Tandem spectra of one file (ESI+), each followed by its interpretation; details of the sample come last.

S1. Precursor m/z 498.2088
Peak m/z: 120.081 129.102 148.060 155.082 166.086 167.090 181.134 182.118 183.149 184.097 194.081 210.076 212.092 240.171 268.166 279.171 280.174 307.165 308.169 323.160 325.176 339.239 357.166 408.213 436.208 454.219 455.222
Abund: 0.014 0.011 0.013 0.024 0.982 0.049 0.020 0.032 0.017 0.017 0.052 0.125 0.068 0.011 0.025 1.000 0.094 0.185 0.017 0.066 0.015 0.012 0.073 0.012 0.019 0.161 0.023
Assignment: Candidate ion formulas, none certain: C22H32N3O10+ (score 0.33, explains 90%). Precursor loses CO2 to 454.219. Retention 190 s.

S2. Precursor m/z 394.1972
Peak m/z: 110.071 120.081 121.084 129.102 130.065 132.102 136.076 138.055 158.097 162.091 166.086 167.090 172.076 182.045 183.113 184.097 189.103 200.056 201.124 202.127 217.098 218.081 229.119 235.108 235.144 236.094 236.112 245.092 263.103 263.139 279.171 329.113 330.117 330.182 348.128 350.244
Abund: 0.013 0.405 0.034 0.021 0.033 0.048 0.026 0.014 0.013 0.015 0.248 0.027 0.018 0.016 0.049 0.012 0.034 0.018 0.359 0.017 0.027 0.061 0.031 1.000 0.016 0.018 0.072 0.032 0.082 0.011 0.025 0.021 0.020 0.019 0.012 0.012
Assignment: C19H28N3O6+; most likely C19H27N3O6 as [M+H]+. No structure assigned. (p = 0.99). Retention 190 s.
Possible structures for C19H27N3O6 [M+H]+ (probability): Asp-Phe-Leu, CC(C)CC(NC(=O)C(Cc1ccccc1)NC(=O)C(N)CC(=O)O)C(=O)O: 0.11 | Asp-Phe-Ile, CCC(C)C(NC(=O)C(Cc1ccccc1)NC(=O)C(N)CC(=O)O)C(=O)O: 0.08 | not listed: 0.81
Annotated peaks: 132.102 = C6H14NO2+ | 166.086 = C9H12NO2+ | 183.113 = C9H15N2O2+ | 201.124 = C9H17N2O3+ | 218.081 = C12H12NO3+ | 235.108 = C12H15N2O3+ | 263.103 = C13H15N2O4+

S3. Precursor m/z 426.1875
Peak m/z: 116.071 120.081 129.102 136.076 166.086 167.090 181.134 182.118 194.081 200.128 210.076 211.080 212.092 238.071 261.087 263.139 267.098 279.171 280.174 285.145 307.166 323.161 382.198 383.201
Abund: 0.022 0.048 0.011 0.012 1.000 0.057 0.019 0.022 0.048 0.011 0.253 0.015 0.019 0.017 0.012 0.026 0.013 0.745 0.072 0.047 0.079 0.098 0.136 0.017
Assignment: Best ion formula, uncertain: C19H28N3O8+. (p = 0.55). Retention 191 s.
Annotated peaks: 166.086 = C9H12NO2+ | 194.081 = C10H12NO3+ | 210.076 = C10H12NO4+ | 279.171 = C15H23N2O3+ | 285.145 = C13H21N2O5+ | 307.166 = C16H23N2O4+ | 323.161 = C16H23N2O5+ | 382.198 = C18H28N3O6+ (CO2 lost)

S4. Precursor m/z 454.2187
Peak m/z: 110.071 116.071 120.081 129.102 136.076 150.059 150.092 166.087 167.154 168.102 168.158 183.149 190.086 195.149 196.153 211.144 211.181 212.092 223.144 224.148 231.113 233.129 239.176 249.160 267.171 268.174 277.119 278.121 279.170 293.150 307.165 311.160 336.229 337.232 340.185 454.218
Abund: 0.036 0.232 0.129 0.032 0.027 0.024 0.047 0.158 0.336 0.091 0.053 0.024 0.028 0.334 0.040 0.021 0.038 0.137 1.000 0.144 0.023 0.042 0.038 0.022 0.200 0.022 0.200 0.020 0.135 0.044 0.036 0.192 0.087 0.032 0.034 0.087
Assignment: Best ion formula, uncertain: C21H32N3O8+. (p = 0.56). Retention 192 s.
Annotated peaks: 116.071 = C5H10NO2+ | 150.092 = C9H12NO+ | 166.087 = C9H12NO2+ | 167.154 = C10H19N2+ | 168.102 = C9H14NO2+ | 195.149 = C11H19N2O+ | 212.092 = C10H14NO4+ | 223.144 = C12H19N2O2+ | 233.129 = C13H17N2O2+ | 267.171 = C14H23N2O3+ | 277.119 = C14H17N2O4+ | 279.170 = C15H23N2O3+ | 293.150 = C15H21N2O4+ | 311.160 = C15H23N2O5+ | 336.229 = C18H30N3O3+ | 454.218 = precursor

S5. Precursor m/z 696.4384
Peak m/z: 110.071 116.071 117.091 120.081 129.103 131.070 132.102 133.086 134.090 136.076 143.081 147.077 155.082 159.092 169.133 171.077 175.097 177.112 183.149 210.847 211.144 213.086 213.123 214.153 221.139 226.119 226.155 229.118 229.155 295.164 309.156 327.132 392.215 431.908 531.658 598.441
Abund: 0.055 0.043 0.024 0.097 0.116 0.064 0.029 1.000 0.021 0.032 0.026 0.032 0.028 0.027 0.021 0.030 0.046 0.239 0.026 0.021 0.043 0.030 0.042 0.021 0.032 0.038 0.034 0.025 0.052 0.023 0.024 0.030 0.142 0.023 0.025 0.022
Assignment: [M+NH4]+ of C30H62O16; best candidate, uncertain: HO-PEG15-OH, OCCOCCOCCOCCOCCOCCOCCOCCOCCOCCOCCOCCOCCOCCOCCO. (p = 0.54). Retention 193 s.
Possible structures for C30H62O16 [M+NH4]+ (probability): HO-PEG15-OH, OCCOCCOCCOCCOCCOCCOCCOCCOCCOCCOCCOCCOCCOCCOCCO: 0.54 | not listed: 0.46
Annotated peaks: 131.070 = C6H11O3+ | 133.086 = C6H13O3+ | 175.097 = C8H15O4+ | 177.112 = C8H17O4+

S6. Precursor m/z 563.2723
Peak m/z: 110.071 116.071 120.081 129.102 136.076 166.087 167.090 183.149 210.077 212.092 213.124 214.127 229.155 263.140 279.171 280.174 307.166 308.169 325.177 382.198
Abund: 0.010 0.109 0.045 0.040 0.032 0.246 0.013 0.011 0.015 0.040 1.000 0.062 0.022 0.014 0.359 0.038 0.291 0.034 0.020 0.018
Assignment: Best ion formula, uncertain: C27H39N4O9+. Another ion of the same compound would help confirm this. (p = 0.85). Retention 193 s.
Annotated peaks: 116.071 = C5H10NO2+ | 166.087 = C9H12NO2+ | 212.092 = C10H14NO4+ | 213.124 = C10H17N2O3+ | 279.171 = C15H23N2O3+ | 307.166 = C16H23N2O4+

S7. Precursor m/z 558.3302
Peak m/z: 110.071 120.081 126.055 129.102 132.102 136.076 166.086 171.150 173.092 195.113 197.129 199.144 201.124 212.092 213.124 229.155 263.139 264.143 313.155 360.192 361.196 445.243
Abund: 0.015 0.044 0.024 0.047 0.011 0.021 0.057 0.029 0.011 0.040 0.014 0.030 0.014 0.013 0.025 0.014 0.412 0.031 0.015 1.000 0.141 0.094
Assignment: Likely CC(C)C(N)C(=O)NC(C(=O)N1CCCC1C(=O)N1CCCC1C(=O)NC(Cc1ccccc1)C(=O)O)C(C)C or a close isomer (C29H43N5O6, [M+H]+). Class: Polypeptides. (p = 0.77). Retention 193 s.
Possible structures for C29H43N5O6 [M+H]+ (probability): CC(C)C(N)C(=O)NC(C(=O)N1CCCC1C(=O)N1CCCC1C(=O)NC(Cc1ccccc1)C(=O)O)C(C)C: 0.77 | not listed: 0.23
Annotated peaks: 166.086 = C9H12NO2+ | 263.139 = C14H19N2O3+ | 360.192 = C19H26N3O4+

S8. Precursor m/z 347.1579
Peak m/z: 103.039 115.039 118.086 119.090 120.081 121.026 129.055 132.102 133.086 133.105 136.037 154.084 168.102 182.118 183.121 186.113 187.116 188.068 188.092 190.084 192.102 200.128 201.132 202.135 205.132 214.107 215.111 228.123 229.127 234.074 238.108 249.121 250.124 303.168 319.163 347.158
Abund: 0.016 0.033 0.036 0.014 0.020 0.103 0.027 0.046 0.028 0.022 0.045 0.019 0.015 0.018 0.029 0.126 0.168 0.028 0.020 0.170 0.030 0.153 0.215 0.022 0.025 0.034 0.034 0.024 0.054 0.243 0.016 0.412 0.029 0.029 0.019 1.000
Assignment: C16H24N2NaO5+; most likely C16H24N2O5 as [M+Na]+. No structure assigned. (p = 0.86). Retention 196 s.
Annotated peaks: 115.039 = C5H7O3+ | 118.086 = C5H12NO2+ | 121.026 = C5H6NaO2+ | 129.055 = C6H9O3+ | 132.102 = C6H14NO2+ | 133.086 = C6H13O3+ | 136.037 = C5H7NNaO2+ | 154.084 = C6H13NNaO2+ | 182.118 = C10H16NO2+ | 186.113 = C9H16NO3+ | 188.068 = C9H11NNaO2+ | 188.092 = C8H14NO4+ | 190.084 = C9H13NNaO2+ | 192.102 = C11H14NO2+ | 200.128 = C10H18NO3+ | 205.132 = C10H18N2NaO+ | 214.107 = C10H16NO4+ | 228.123 = C11H18NO4+ | 234.074 = C10H13NNaO4+ | 249.121 = C11H18N2NaO3+ (C5H6O2 lost) | 303.168 = C15H24N2NaO3+ (CO2 lost) | 319.163 = C15H24N2NaO4+ (CO lost) | 347.158 = precursor

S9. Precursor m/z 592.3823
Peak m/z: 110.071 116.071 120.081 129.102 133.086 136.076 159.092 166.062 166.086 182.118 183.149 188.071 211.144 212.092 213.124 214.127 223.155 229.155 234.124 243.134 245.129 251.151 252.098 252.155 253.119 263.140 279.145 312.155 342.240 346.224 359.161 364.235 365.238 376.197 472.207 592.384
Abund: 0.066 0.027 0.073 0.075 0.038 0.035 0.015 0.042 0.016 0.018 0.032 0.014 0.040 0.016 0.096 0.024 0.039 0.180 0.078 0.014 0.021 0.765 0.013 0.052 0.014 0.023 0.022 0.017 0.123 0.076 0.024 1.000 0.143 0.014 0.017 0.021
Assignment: Tentatively CCC(C)C(NC(=O)C1CCCN1C(=O)C(Cc1cnc[nH]1)NC(=O)C(CC(C)C)NC(=O)C(N)CC(C)C)C(=O)O or a related isomer (C29H49N7O6, [M+H]+). Class: Polypeptides. (p = 0.52). Retention 197 s.
Annotated peaks: 110.071 = C5H8N3+ | 166.062 = C7H8N3O2+ | 213.124 = C10H17N2O3+ | 229.155 = C11H21N2O3+ | 234.124 = C12H16N3O2+ | 251.151 = C12H19N4O2+ | 346.224 = C18H28N5O2+ | 364.235 = C18H30N5O3+ | 592.384 = precursor

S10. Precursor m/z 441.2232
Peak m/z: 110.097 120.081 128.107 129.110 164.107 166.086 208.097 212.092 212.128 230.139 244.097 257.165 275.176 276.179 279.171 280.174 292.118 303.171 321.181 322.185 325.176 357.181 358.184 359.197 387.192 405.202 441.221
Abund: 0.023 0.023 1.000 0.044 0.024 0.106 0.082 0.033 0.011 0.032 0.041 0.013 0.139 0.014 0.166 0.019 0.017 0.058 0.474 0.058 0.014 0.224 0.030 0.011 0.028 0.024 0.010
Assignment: C21H33N2O8+; most likely C21H32N2O8 as [M+H]+. No structure assigned. Class: Carboxylic acids and derivatives. (p = 0.87). Retention 197 s.
Possible structures for C21H32N2O8 [M+H]+ (probability): CC(C)CC(NC1OC(CO)C(O)C(O)C1O)C(=O)NC(Cc1ccccc1)C(=O)O (in silico): 0.11 | not listed: 0.89
Annotated peaks: 128.107 = C7H14NO+ | 166.086 = C9H12NO2+ | 208.097 = C11H14NO3+ | 275.176 = C16H23N2O2+ | 279.171 = C15H23N2O3+ | 303.171 = C17H23N2O3+ | 321.181 = C17H25N2O4+ | 357.181 = C20H25N2O4+ (CH8O4 lost) | 441.221 = precursor

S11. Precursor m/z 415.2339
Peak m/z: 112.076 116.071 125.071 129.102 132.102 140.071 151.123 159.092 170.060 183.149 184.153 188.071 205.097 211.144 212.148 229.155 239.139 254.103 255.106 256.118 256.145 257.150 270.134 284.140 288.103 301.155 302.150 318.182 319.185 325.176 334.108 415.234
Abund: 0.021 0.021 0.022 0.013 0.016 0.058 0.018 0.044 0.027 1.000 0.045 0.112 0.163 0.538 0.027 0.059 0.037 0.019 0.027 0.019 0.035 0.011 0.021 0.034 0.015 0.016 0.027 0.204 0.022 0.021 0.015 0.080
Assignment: Tentatively CC(C)CC(NC(=O)C1CCCN1)C(=O)NC(Cc1c[nH]c2ccccc12)C(=O)O or a related isomer (C22H30N4O4, [M+H]+). (p = 0.51). Retention 198 s.
Annotated peaks: 140.071 = C7H10NO2+ | 159.092 = C10H11N2+ | 183.149 = C10H19N2O+ | 188.071 = C11H10NO2+ | 205.097 = C11H13N2O2+ | 211.144 = C11H19N2O2+ | 229.155 = C11H21N2O3+ | 318.182 = C17H24N3O3+ (C5H7NO lost) | 415.234 = precursor

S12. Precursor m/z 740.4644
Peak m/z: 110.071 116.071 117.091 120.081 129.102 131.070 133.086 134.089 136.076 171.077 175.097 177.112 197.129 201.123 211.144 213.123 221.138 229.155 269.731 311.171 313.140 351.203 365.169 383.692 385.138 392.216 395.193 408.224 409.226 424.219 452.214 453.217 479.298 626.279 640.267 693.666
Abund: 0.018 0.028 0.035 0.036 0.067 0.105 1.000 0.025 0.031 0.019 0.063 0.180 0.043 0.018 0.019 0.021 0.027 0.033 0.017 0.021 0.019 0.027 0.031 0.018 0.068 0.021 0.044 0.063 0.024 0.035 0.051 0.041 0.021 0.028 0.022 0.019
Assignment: Likely HO-PEG16-OH, OCCOCCOCCOCCOCCOCCOCCOCCOCCOCCOCCOCCOCCOCCOCCOCCO or a close isomer (C32H66O17, [M+NH4]+). (p = 0.72). Retention 198 s.
Possible structures for C32H66O17 [M+NH4]+ (probability): HO-PEG16-OH, OCCOCCOCCOCCOCCOCCOCCOCCOCCOCCOCCOCCOCCOCCOCCOCCO: 0.46 | CCOC(O)COCCOCCOCCOCCOCCOCCOCCOCCOCCOCCOCCOCCOCCOCCO: 0.03 | not listed: 0.51
Annotated peaks: 131.070 = C6H11O3+ | 133.086 = C6H13O3+ | 175.097 = C8H15O4+ | 177.112 = C8H17O4+

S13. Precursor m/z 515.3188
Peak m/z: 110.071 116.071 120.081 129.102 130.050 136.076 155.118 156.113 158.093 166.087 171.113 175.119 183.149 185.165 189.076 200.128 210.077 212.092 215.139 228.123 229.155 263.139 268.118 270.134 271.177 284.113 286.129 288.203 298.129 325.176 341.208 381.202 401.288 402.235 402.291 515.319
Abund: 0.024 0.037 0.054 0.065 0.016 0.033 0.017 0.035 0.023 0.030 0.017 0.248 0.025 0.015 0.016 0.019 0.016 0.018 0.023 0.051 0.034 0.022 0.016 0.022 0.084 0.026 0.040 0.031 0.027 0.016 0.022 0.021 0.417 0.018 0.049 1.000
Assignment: C23H43N6O7+; most likely C23H42N6O7 as [M+H]+. No structure assigned. (p = 0.89). Retention 198 s.
Annotated peaks: 110.071 = C5H8N3+ | 116.071 = C5H10NO2+ | 136.076 = C8H10NO+ | 155.118 = C8H15N2O+ | 156.113 = C7H14N3O+ | 158.093 = C6H12N3O2+ | 166.087 = C9H12NO2+ | 171.113 = C8H15N2O2+ | 175.119 = C6H15N4O2+ | 183.149 = C10H19N2O+ | 200.128 = C10H18NO3+ | 212.092 = C10H14NO4+ | 215.139 = C10H19N2O3+ | 228.123 = C11H18NO4+ | 229.155 = C11H21N2O3+ | 263.139 = C14H19N2O3+ | 270.134 = C13H20NO5+ | 271.177 = C12H23N4O3+ | 284.113 = C13H18NO6+ | 286.129 = C13H20NO6+ | 288.203 = C12H26N5O3+ | 298.129 = C14H20NO6+ | 341.208 = C17H29N2O5+ | 381.202 = C19H29N2O6+ | 401.288 = C18H37N6O4+ | 402.235 = C17H32N5O6+ | 515.319 = precursor

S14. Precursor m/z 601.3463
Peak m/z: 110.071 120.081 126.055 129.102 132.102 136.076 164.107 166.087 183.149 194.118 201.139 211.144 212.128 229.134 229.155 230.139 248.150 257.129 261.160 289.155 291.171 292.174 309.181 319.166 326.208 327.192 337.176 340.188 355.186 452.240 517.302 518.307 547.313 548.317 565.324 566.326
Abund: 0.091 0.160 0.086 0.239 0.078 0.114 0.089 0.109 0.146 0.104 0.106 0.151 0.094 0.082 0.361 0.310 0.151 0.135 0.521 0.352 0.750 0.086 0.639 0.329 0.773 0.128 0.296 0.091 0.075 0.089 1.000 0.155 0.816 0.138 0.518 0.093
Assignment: C28H49N4O10+; most likely C28H48N4O10 as [M+H]+. No structure assigned. (p = 0.71). Retention 198 s.
Annotated peaks: 110.071 = C5H8N3+ | 126.055 = C6H8NO2+ | 132.102 = C6H14NO2+ | 136.076 = C8H10NO+ | 164.107 = C10H14NO+ | 166.087 = C9H12NO2+ | 183.149 = C10H19N2O+ | 194.118 = C11H16NO2+ | 201.139 = C13H17N2+ | 211.144 = C11H19N2O2+ | 212.128 = C11H18NO3+ | 229.134 = C14H17N2O+ | 229.155 = C11H21N2O3+ | 230.139 = C11H20NO4+ | 248.150 = C11H22NO5+ | 257.129 = C15H17N2O2+ | 261.160 = C15H21N2O2+ | 289.155 = C16H21N2O3+ | 291.171 = C16H23N2O3+ | 309.181 = C16H25N2O4+ | 319.166 = C17H23N2O4+ | 326.208 = C16H28N3O4+ | 327.192 = C16H27N2O5+ | 337.176 = C17H25N2O5+ | 340.188 = C16H26N3O5+ | 355.186 = C17H27N2O6+ | 452.240 = C22H34N3O7+ | 547.313 = C28H43N4O7+ (3 H2O lost) | 565.324 = C28H45N4O8+ (2 H2O lost)

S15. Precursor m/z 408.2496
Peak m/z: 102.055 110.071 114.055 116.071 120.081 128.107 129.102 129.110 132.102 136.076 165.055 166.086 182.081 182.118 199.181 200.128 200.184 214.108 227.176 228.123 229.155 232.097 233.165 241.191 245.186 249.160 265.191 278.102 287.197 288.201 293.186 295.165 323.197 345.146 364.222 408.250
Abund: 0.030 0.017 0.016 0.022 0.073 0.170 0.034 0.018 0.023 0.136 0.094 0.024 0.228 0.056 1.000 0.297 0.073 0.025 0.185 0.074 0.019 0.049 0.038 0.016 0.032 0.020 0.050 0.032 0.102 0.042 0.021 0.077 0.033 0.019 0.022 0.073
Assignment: Tentatively Ile-Leu-Tyr, CCC(C)C(N)C(=O)NC(CC(C)C)C(=O)NC(Cc1ccc(O)cc1)C(=O)O or a related isomer (C21H33N3O5, [M+H]+). Class: Polypeptides. (p = 0.52). Retention 199 s.
Annotated peaks: 128.107 = C7H14NO+ | 136.076 = C8H10NO+ | 165.055 = C9H9O3+ | 182.081 = C9H12NO3+ | 182.118 = C10H16NO2+ | 199.181 = C11H23N2O+ | 200.128 = C10H18NO3+ | 227.176 = C12H23N2O2+ | 228.123 = C11H18NO4+ | 232.097 = C13H14NO3+ | 265.191 = C15H25N2O2+ | 287.197 = C14H27N2O4+ | 295.165 = C15H23N2O4+ | 408.250 = precursor

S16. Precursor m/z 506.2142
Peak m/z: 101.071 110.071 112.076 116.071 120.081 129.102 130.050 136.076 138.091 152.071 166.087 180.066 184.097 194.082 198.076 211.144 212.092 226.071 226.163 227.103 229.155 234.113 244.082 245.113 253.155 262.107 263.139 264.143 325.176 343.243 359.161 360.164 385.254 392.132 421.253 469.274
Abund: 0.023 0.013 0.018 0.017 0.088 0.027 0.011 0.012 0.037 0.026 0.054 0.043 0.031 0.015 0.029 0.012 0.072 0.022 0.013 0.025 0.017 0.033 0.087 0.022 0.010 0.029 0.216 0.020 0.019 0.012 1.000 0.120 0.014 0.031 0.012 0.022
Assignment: C24H32N3O9+; most likely C24H31N3O9 as [M+H]+. No structure assigned. (p = 0.90). Retention 199 s.
Annotated peaks: 166.087 = C9H12NO2+ | 180.066 = C9H10NO3+ | 212.092 = C10H14NO4+ | 244.082 = C10H14NO6+ | 263.139 = C14H19N2O3+ | 359.161 = C19H23N2O5+

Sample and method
Organism or sample type: Paenibacillus sp. OV031
Instrument: Q Exactive
Extract: methanol-water (1:1)
Method: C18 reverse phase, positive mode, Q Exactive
Strain: Paenibacillus sp. OV031
Material: culture supernatant
Medium: R2A
Project: Populus trees 153 microbial isolates
